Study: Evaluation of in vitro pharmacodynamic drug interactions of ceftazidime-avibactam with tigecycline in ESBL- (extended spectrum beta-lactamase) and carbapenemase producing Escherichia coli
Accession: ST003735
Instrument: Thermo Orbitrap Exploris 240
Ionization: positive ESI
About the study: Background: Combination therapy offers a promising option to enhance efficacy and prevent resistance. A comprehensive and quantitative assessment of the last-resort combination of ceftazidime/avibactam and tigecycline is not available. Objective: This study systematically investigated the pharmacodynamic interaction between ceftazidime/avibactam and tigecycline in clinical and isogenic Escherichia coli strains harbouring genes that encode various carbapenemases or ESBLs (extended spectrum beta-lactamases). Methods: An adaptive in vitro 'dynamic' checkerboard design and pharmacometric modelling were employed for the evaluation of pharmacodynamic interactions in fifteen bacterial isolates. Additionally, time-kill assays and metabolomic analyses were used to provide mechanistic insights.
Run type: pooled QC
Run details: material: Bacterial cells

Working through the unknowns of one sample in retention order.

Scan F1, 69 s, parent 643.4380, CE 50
strong (>30%): 70.0650 [C4H8N+]
medium (5-30%): 72.0806 [C4H10N+] 86.0966 [C5H12N+] 95.0669 169.1337 [C9H17N2O+] 183.1499 [C10H19N2O+] 328.2251 543.7552
Annotation: Ion formula probably C31H59N6O8+.

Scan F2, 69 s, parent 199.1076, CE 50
strong (>30%): 70.0650 [C4H8N+] 72.0807 [C4H10N+] 86.0963 [C5H12N+]
medium (5-30%): 55.0541 [C4H7+] 69.0699 [C5H9+] 97.0759 [C5H9N2+] 121.0757 [C7H9N2+ (loss of C2H6O3)] 125.0709 [C6H9N2O+ (loss of C3H6O2)] 135.0916 [C8H11N2+ (loss of CH2O2 + H2O)] 153.1022 [C8H13N2O+ (loss of CH2O2)] 153.1384 163.0865 [C9H11N2O+ (loss of 2 H2O)] 181.0968 [C9H13N2O2+ (loss of H2O)] 199.1075 [precursor]
weak (<5%): 56.0495 [C3H6N+] 66.0339 74.0600 84.0445 85.0759 109.0761 133.0760
Annotation: C9H15N2O3+; most likely C9H14N2O3 as [M+H]+. No structure assigned. The spectrum may be mixed.

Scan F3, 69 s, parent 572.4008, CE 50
strong (>30%): 70.0651 [C4H8N+] 86.0963 [C5H12N+]
medium (5-30%): 76.0073 134.9578 229.1550 [C11H21N2O3+] 277.9454
Annotation: Ion formula probably C28H54N5O7+. This spectrum alone may not be enough to confirm it.

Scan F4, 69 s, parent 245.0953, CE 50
strong (>30%): 86.0963 [C5H12N+]
medium (5-30%): 69.0697 [C5H9+]
weak (<5%): 70.0651 132.1015 181.0968 [C9H13N2O2+ (loss of CH4OS)]
Annotation: C10H17N2O3S+; most likely C10H16N2O3S as [M+H]+. No structure assigned. Class: Carboxylic acids and derivatives. The spectrum may be mixed.
Chance of each structure for C10H16N2O3S [M+H]+: Cyclo(L-Pro-OMet), C[S+]([O-])CCC1NC(=O)C2CCCN2C1=O, p=0.15; other, p=0.85

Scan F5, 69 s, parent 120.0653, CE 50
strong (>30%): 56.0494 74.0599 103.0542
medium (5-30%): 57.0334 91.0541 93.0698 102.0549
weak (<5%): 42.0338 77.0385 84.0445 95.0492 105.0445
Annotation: The ion is C4H10NO3+.

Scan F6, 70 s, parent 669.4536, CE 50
strong (>30%): 108.0682 [C6H8N2+•] 169.1328 [C9H17N2O+] 183.1498 [C10H19N2O+] 344.1758 [C22H22N3O+] 505.9371
Annotation: Ion formula probably C33H61N6O8+. A better scan would help confirm this.

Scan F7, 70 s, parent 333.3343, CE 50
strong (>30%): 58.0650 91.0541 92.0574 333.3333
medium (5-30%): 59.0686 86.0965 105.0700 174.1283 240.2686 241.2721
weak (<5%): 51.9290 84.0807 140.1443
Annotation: Likely Benzyl-dimethyl-tetradecylammonium, CCCCCCCCCCCCCC[N+](C)(C)Cc1ccccc1 or a close isomer (C23H42N, [M]+). Class: Benzene and substituted derivatives. The selected precursor is its M+1 isotope peak.

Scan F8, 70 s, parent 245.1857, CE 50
strong (>30%): 86.0964 [C5H12N+]
medium (5-30%): 69.0698 [C5H9+]
weak (<5%): 70.0652 125.0708 181.0970
Annotation: Tentatively H-Leu-Ile-OH, CCC(C)C(NC(=O)C(N)CC(C)C)C(=O)O or a related isomer (C12H24N2O3, [M+H]+). Class: Carboxylic acids and derivatives.

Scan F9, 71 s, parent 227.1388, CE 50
strong (>30%): 86.0963 [C5H12N+]
medium (5-30%): 58.0652 [C3H8N+] 68.0492 [C4H6N+] 69.0699 [C5H9+] 70.0651 [C4H8N+] 82.0651 [C5H8N+] 86.0601 [C4H8NO+] 125.0712 [C6H9N2O+] 153.1386 [C9H17N2+ (loss of C2H2O3)] 181.1331 [C10H17N2O+ (loss of CH2O2)] 227.1389 [precursor]
weak (<5%): 72.0808 84.0806 87.0284 96.0446 113.0712 114.0551 [C5H8NO2+] 114.0912 124.1126 [C8H14N+] 181.0769 181.0973 199.0877 210.1306
Annotation: C11H19N2O3+; most likely C11H18N2O3 as [M+H]+. No structure assigned. Class: Carboxylic acids and derivatives. The spectrum may be mixed.
Chance of each structure for C11H18N2O3 [M+H]+: CCC(C)C1NC(=O)C2C(O)CCN2C1=O, p=0.08; CCC(C)C1NC(=O)C2CCC(O)N2C1=O, p=0.05; cyclo(2-Hydroxy-Pro-Leu), CC(C)CC1NC(=O)C2(O)CCCN2C1=O, p=0.04; Staphyloamide A, CCC(C)C1NC(=O)C2(O)CCCN2C1=O, p=0.04; CC(C)CC1NC(=O)C2C(O)CCN2C1=O, p=0.03; other, p=0.76

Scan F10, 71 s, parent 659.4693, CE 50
strong (>30%): 72.0808 [C4H10N+] 86.0964 [C5H12N+] 171.1496 [C9H19N2O+]
medium (5-30%): 70.0651 [C4H8N+] 95.1104 167.8351 199.1441 [C10H19N2O2+] 199.1809 [C11H23N2O+] 213.1597 [C11H21N2O2+] 280.1509 [C10H22N3O6+]
Annotation: Ion formula probably C32H63N6O8+.
Chance of each structure for C16H31N3O4 [2M+H]+: Val-Leu-Val, CC(C)CC(NC(=O)C(N)C(C)C)C(=O)NC(C(=O)O)C(C)C, p=0.18; Val-Val-Ile, CCC(C)C(NC(=O)C(NC(=O)C(N)C(C)C)C(C)C)C(=O)O, p=0.08; Val-Ile-Val, CCC(C)C(NC(=O)C(N)C(C)C)C(=O)NC(C(=O)O)C(C)C, p=0.05; Val-Val-Leu, CC(C)CC(NC(=O)C(NC(=O)C(N)C(C)C)C(C)C)C(=O)O, p=0.04; other, p=0.65

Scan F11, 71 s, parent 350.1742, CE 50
strong (>30%): 72.0808 [C4H10N+] 101.0709 [C4H9N2O+] 120.0807 [C8H10N+] 138.0529 173.1279 [C8H17N2O2+] 237.1210 251.1373 253.1525
medium (5-30%): 53.9398 56.0494 [C3H6N+] 64.0241 65.9496 70.0651 [C4H8N+] 74.0601 [C3H8NO+] 86.0965 [C5H12N+] 128.1070 [C7H14NO+] 140.0684 154.0843 191.1174 [C11H15N2O+] 201.0046 265.0953 344.9567
Annotation: C14H28N3O5S+; most likely C14H27N3O5S as [M+H]+. No structure assigned. A better scan would help confirm this. The spectrum may be mixed.
Chance of each structure for C14H27N3O5S [M+H]+: Thr-Val-Met, CSCCC(NC(=O)C(NC(=O)C(N)C(C)O)C(C)C)C(=O)O, p=0.43; other, p=0.57

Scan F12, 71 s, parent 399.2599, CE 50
strong (>30%): 70.0650 [C4H8N+]
medium (5-30%): 59.9681 72.0808 [C4H10N+] 84.0808 [C5H10N+] 201.9972 229.1556
Annotation: Tentatively CCC(C)C(NC(=O)C1CCCN1C(=O)C(NC(=O)C(C)N)C(C)C)C(=O)O or a related isomer (C19H34N4O5, [M+H]+).
Chance of each structure for C19H34N4O5 [M+H]+: CCC(C)C(NC(=O)C1CCCN1C(=O)C(NC(=O)C(C)N)C(C)C)C(=O)O, p=0.19; CC(C)CC(NC(=O)C1CCCN1C(=O)C(NC(=O)C(C)N)C(C)C)C(=O)O (in silico), p=0.03; other, p=0.78

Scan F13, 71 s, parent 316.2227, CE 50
strong (>30%): 72.0807 [C4H10N+]
medium (5-30%): 55.0541 [C4H7+] 86.0963 [C5H12N+] 171.1492 [C9H19N2O+]
weak (<5%): 146.0595
Annotation: Likely CC(C)C(N)C(=O)NC(C(=O)NC(C(=O)O)C(C)C)C(C)C or a close isomer (C15H29N3O4, [M+H]+). Class: Polypeptides.
Chance of each structure for C15H29N3O4 [M+H]+: CC(C)C(N)C(=O)NC(C(=O)NC(C(=O)O)C(C)C)C(C)C, p=0.77; other, p=0.23

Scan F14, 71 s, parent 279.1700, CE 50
strong (>30%): 86.0963 [C5H12N+] 120.0806 [C8H10N+]
medium (5-30%): 103.0540 [C8H7+]
Annotation: Tentatively H-Phe-Leu-OH, CC(C)CC(NC(=O)C(N)Cc1ccccc1)C(=O)O or a related isomer (C15H22N2O3, [M+H]+). Class: Carboxylic acids and derivatives.

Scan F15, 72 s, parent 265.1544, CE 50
strong (>30%): 120.0806 [C8H10N+]
medium (5-30%): 72.0806 [C4H10N+] 103.0542 [C8H7+]
weak (<5%): 93.0699
Annotation: Likely Phenylalanylvaline, CC(C)C(NC(=O)C(N)Cc1ccccc1)C(=O)O or a close isomer (C14H20N2O3, [M+H]+). Class: Carboxylic acids and derivatives.
Chance of each structure for C14H20N2O3 [M+H]+: Phenylalanylvaline, CC(C)C(NC(=O)C(N)Cc1ccccc1)C(=O)O, p=0.79; other, p=0.21

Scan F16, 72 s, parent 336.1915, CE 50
strong (>30%): 72.0807 [C4H10N+] 120.0807 [C8H10N+]
medium (5-30%): 219.1489 [C13H19N2O+]
weak (<5%): 52.0082 70.0650 76.9493 119.1277 121.0118
Annotation: C17H26N3O4+; most likely C17H25N3O4 as [M+H]+. No structure assigned.
Chance of each structure for C17H25N3O4 [M+H]+: Phe-Val-Ala, CC(NC(=O)C(NC(=O)C(N)Cc1ccccc1)C(C)C)C(=O)O, p=0.30; Val-Phe-Ala, CC(NC(=O)C(Cc1ccccc1)NC(=O)C(N)C(C)C)C(=O)O, p=0.09; Val-Ala-Phe, CC(NC(=O)C(N)C(C)C)C(=O)NC(Cc1ccccc1)C(=O)O, p=0.04; other, p=0.57

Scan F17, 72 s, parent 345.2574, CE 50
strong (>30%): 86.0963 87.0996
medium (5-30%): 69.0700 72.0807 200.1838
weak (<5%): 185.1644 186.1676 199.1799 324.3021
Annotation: Tentatively Leu-Ile-Val, CCC(C)C(NC(=O)C(N)CC(C)C)C(=O)NC(C(=O)O)C(C)C or a related isomer (C17H33N3O4, [M+H]+). The selected precursor is its M+1 isotope peak.

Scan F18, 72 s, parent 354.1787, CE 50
strong (>30%): 70.0652 [C4H8N+] 86.0963 [C5H12N+] 96.0805 [C6H10N+] 98.0963 [C6H12N+] 241.1168 257.1340 295.7206
Annotation: Likely CC(C)C(N)C(=O)NC(C(=O)NC(C(=O)O)C(C)C)C(C)C or a close isomer (C15H29N3O4, [M+K]+). Class: Polypeptides. This ion alone may not settle the call.

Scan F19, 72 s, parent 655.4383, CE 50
strong (>30%): 70.0650 [C4H8N+]
medium (5-30%): 86.0965 [C5H12N+] 94.9007 143.9233 169.1341 [C9H17N2O+] 183.1490 [C10H19N2O+] 347.9843 355.9702 356.0211
Annotation: Ion formula probably C32H59N6O8+.
